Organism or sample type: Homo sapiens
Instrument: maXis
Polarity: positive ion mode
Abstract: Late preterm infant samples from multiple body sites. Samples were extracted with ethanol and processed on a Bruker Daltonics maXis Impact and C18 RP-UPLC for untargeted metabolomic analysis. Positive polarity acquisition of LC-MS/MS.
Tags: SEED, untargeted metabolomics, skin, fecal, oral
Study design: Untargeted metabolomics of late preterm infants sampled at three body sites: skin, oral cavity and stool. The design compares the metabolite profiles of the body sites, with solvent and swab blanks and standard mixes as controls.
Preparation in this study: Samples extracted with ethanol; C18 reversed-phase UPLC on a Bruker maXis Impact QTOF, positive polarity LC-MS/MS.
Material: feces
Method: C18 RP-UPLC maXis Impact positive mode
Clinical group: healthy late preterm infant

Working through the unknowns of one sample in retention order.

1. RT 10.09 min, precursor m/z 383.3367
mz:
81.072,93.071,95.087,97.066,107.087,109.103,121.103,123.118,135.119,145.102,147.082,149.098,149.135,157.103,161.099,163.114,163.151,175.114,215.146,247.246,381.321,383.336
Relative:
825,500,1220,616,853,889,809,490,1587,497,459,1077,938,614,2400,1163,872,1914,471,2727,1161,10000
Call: [M+H]+ of C27H42O; best candidate, uncertain: CC(C)CCCC(C)C1CCC2C3=CC=C4CC(=O)CCC4(C)C3CCC21C. Likely class: Steroids and steroid derivatives.
Peak assignments: 81.072 = C6H9+ | 93.071 = C7H9+ | 95.087 = C7H11+ | 97.066 = C6H9O+ | 107.087 = C8H11+ | 109.103 = C8H13+ | 121.103 = C9H13+ | 123.118 = C9H15+ | 135.119 = C10H15+ | 145.102 = C11H13+ | 147.082 = C10H11O+ | 149.098 = C10H13O+ | 149.135 = C11H17+ | 157.103 = C12H13+ | 163.114 = C11H15O+ | 215.146 = C15H19O+
Ranked candidates for C27H42O [M+H]+: 0.66 CC(C)CCCC(C)C1CCC2C3=CC=C4CC(=O)CCC4(C)C3CCC21C | 0.10 3,5-cholestadien-7-one, CC(C)CCCC(C)C1CCC2C3C(=O)C=C4C=CCCC4(C)C3CCC12C | 0.24 not listed

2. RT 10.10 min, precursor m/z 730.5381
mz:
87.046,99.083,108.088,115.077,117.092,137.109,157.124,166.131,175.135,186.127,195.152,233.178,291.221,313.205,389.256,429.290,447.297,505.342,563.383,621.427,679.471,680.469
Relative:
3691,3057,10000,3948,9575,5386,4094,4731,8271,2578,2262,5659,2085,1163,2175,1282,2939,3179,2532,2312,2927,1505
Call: Fragments with one fitting formula: 137.109 C8H13N2+, 99.083 C6H11O+, 87.046 C4H7O2+.

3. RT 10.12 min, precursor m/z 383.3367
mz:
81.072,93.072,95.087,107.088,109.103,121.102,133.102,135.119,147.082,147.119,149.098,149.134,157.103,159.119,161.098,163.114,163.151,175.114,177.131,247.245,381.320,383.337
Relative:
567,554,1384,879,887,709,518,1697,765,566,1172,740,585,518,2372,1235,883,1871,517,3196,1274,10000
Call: Fragments with one fitting formula: 149.134 C11H17+, 135.119 C10H15+, 121.102 C9H13+, 109.103 C8H13+, 107.088 C8H11+, 95.087 C7H11+, 81.072 C6H9+.

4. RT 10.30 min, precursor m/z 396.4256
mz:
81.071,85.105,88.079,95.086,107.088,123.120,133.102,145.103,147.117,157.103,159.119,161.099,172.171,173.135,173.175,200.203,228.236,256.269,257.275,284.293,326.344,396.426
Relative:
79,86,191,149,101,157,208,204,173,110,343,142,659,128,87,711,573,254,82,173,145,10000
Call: Fragments with one fitting formula: 81.071 C6H9+.

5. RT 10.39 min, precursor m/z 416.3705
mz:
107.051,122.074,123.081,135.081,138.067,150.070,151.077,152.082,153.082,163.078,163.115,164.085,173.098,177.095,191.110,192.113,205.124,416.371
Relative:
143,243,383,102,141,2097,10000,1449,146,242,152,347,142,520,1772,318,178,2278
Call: Tentative formulas, best first: C24H50NO4+ (71% of fragment height).

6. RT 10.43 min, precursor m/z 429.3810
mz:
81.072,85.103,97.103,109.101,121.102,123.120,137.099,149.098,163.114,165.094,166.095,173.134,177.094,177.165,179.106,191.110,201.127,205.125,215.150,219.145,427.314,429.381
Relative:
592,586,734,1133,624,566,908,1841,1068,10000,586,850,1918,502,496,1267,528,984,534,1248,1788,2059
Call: Fragments with one fitting formula: 121.102 C9H13+, 97.103 C7H13+, 85.103 C6H13+.

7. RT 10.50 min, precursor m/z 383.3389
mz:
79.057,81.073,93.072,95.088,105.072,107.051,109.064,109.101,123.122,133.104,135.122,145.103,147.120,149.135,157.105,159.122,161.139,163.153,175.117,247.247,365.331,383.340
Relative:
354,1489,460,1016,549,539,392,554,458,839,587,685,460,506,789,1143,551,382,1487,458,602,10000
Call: Mass differences fit H2O to 365.331. Fragments with one fitting formula: 93.072 C7H9+.

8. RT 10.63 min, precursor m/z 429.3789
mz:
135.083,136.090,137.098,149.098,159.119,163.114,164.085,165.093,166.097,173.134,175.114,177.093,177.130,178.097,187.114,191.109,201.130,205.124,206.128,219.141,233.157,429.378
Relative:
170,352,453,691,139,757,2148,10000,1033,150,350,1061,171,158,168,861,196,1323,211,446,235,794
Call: Tentative composition C29H49O2+.
Peak assignments: 137.098 = C9H13O+ | 149.098 = C10H13O+ | 163.114 = C11H15O+ | 165.093 = C10H13O2+ | 177.093 = C11H13O2+ | 191.109 = C12H15O2+ | 205.124 = C13H17O2+ | 219.141 = C14H19O2+ | 429.378 = C29H49O2+ precursor
Ranked candidates for C29H48O2 [M+H]+: 0.24 C=C(C)CCCC(C)CCCC(C)CCCC1(C)CCc2c(C)c(O)c(C)c(C)c2O1 | 0.76 not listed

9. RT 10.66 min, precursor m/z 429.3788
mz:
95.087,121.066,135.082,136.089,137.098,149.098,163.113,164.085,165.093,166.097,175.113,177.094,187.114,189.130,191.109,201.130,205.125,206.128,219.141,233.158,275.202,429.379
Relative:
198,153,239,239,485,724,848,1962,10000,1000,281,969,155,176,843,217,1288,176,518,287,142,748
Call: C29H49O2+; most likely C29H48O2 as [M+H]+. No structure assigned. Likely class: Prenol lipids.
Peak assignments: 137.098 = C9H13O+ | 163.113 = C11H15O+ | 165.093 = C10H13O2+ | 191.109 = C12H15O2+ | 205.125 = C13H17O2+ | 219.141 = C14H19O2+
Ranked candidates for C29H48O2 [M+H]+: 0.30 C=C(C)CCCC(C)CCCC(C)CCCC1(C)CCc2c(C)c(O)c(C)c(C)c2O1 | 0.03 C=C(C)C(CCC(C)CCCC(C)C)CCC1(C)CCc2c(C)c(O)c(C)c(C)c2O1 | 0.67 not listed

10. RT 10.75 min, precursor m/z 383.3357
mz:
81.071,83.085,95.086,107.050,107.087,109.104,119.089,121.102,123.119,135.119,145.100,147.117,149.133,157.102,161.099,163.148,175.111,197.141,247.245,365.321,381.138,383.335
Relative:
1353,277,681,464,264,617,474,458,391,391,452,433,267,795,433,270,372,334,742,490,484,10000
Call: The ion is C27H43O+. A better scan would help confirm this.
Peak assignments: 81.071 = C6H9+ | 83.085 = C6H11+ | 95.086 = C7H11+ | 107.050 = C7H7O+ | 107.087 = C8H11+ | 121.102 = C9H13+ | 123.119 = C9H15+ | 135.119 = C10H15+ | 145.100 = C11H13+ | 147.117 = C11H15+ | 149.133 = C11H17+ | 157.102 = C12H13+ | 163.148 = C12H19+ | 175.111 = C12H15O+ | 247.245 = C18H31+ | 365.321 = C27H41+ loss of H2O | 383.335 = C27H43O+ precursor
Ranked candidates: 0.23 alfacalcidol, C=C1C(=CC=C2CCCC3(C)C2CCC3C(C)CCCC(C)C)CC(O)CC1O as [M+H-H2O]+ | 0.09 CC(C)CCCC(C)C1CCC2C3=CC=C4CC(O)C=CC4(C)C3CCC21C as [M+H]+ | 0.08 3,5-cholestadien-7-one, CC(C)CCCC(C)C1CCC2C3C(=O)C=C4C=CCCC4(C)C3CCC12C as [M+H]+ | 0.03 C=C1CCC(O)CC1=CC(O)=C1CCCC2(C)C1CCC2C(C)CCCC(C)C as [M+H-H2O]+ | 0.57 not listed

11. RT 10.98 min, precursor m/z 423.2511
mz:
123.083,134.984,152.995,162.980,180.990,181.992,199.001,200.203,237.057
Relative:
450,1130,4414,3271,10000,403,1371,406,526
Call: [M+H]+ of C20H39O7P; best candidate, uncertain: dibutyl 2-dibutoxyphosphorylbutanedioate, CCCCOC(=O)CC(C(=O)OCCCC)P(=O)(OCCCC)OCCCC. A better scan would help confirm this.
Peak assignments: 134.984 = C3H4O4P+ | 152.995 = C3H6O5P+ | 162.980 = C4H4O5P+ | 180.990 = C4H6O6P+
Ranked candidates for C20H39O7P [M+H]+: 0.58 dibutyl 2-dibutoxyphosphorylbutanedioate, CCCCOC(=O)CC(C(=O)OCCCC)P(=O)(OCCCC)OCCCC | 0.42 not listed

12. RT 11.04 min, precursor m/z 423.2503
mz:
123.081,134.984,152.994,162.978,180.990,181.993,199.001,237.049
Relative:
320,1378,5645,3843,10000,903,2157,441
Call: [M+H]+ of C20H39O7P; best candidate, uncertain: dibutyl 2-dibutoxyphosphorylbutanedioate, CCCCOC(=O)CC(C(=O)OCCCC)P(=O)(OCCCC)OCCCC. A better scan would help confirm this.
Peak assignments: 134.984 = C3H4O4P+ | 152.994 = C3H6O5P+ | 162.978 = C4H4O5P+ | 180.990 = C4H6O6P+
Ranked candidates for C20H39O7P [M+H]+: 0.56 dibutyl 2-dibutoxyphosphorylbutanedioate, CCCCOC(=O)CC(C(=O)OCCCC)P(=O)(OCCCC)OCCCC | 0.44 not listed

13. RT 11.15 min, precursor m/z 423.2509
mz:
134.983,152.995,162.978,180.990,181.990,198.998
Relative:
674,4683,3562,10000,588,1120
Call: [M+H]+ of C20H39O7P; best candidate, uncertain: dibutyl 2-dibutoxyphosphorylbutanedioate, CCCCOC(=O)CC(C(=O)OCCCC)P(=O)(OCCCC)OCCCC.
Peak assignments: 134.983 = C3H4O4P+ | 152.995 = C3H6O5P+ | 162.978 = C4H4O5P+ | 180.990 = C4H6O6P+
Ranked candidates for C20H39O7P [M+H]+: 0.64 dibutyl 2-dibutoxyphosphorylbutanedioate, CCCCOC(=O)CC(C(=O)OCCCC)P(=O)(OCCCC)OCCCC | 0.36 not listed

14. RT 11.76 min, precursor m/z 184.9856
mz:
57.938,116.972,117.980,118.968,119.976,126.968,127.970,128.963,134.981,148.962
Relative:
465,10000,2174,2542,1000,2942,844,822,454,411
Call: Reads as inorganic or metal-containing ion.

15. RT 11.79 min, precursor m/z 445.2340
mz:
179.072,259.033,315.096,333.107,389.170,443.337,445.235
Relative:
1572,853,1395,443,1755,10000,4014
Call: Tentative composition C20H39NaO7P+.

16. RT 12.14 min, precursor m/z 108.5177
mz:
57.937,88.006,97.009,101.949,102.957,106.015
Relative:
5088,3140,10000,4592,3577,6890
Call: Reads as inorganic or metal-containing ion. A better scan would help confirm this.

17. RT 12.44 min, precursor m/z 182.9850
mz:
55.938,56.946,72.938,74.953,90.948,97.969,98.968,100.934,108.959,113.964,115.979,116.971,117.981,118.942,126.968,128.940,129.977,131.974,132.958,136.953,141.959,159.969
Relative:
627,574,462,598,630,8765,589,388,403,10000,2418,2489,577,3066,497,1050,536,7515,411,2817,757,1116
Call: Reads as inorganic or metal-containing ion.

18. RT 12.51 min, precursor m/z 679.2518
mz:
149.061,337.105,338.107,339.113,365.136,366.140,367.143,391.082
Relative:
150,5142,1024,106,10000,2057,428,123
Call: Tentative formulas, best first: C40H39O10+ (97% of fragment height).
